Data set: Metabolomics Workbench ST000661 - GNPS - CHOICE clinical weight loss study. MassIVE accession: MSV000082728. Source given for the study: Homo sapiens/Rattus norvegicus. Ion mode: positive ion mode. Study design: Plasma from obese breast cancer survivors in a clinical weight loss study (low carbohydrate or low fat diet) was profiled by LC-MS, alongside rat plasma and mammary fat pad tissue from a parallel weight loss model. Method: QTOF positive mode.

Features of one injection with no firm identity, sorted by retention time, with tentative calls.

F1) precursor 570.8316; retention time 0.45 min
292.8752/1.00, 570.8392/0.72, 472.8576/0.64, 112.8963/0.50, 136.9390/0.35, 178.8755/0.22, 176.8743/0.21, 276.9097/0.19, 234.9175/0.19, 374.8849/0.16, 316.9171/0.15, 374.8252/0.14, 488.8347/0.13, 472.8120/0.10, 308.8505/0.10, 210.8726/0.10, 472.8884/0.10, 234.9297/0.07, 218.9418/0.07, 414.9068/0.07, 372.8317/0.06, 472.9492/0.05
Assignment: Reads as inorganic or metal-containing ion. Estimated probability 0.80.

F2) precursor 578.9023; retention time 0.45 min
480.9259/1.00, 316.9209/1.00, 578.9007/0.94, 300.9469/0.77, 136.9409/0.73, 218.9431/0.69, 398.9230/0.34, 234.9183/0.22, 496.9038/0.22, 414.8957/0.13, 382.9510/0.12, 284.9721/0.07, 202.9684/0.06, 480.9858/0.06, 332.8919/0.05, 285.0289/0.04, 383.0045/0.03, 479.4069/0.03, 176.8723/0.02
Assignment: Reads as inorganic or metal-containing ion. Estimated probability 0.80.

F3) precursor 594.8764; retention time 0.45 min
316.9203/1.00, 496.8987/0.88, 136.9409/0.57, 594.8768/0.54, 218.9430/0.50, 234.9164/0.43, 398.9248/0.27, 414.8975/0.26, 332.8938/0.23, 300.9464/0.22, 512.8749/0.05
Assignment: Reads as inorganic or metal-containing ion. Estimated probability 0.80.

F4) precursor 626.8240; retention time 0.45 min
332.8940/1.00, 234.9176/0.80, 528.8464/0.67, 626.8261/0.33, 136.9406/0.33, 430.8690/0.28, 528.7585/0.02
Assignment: Reads as inorganic or metal-containing ion. Estimated probability 0.80.

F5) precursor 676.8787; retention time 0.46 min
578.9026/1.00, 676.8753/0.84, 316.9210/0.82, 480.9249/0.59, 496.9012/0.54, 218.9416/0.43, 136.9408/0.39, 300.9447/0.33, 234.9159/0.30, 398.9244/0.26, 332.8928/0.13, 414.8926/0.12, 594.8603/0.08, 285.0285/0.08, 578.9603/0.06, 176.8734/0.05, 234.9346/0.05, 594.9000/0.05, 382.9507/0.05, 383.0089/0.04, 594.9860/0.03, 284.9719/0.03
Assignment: Reads as inorganic or metal-containing ion. Estimated probability 0.80.

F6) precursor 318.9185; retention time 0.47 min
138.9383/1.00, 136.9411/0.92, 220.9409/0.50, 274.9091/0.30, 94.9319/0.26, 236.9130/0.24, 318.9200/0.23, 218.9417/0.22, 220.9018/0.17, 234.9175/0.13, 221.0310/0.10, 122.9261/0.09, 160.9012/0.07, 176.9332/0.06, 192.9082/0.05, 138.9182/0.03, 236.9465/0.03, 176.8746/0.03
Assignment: Reads as inorganic or metal-containing ion. Estimated probability 0.80.

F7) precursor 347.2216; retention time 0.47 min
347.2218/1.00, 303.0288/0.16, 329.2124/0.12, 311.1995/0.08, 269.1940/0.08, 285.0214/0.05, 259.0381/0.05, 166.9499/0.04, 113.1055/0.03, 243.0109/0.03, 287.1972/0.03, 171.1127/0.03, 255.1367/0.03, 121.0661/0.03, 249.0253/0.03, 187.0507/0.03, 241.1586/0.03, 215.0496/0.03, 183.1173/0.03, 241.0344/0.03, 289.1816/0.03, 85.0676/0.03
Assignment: Ion formula C21H31O4+; adduct and structure open.

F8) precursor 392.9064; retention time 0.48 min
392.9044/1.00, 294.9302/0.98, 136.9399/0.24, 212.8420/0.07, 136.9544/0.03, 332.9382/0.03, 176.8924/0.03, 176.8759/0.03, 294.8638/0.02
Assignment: Reads as inorganic or metal-containing ion. This scan alone may not settle the call. Estimated probability 0.76.
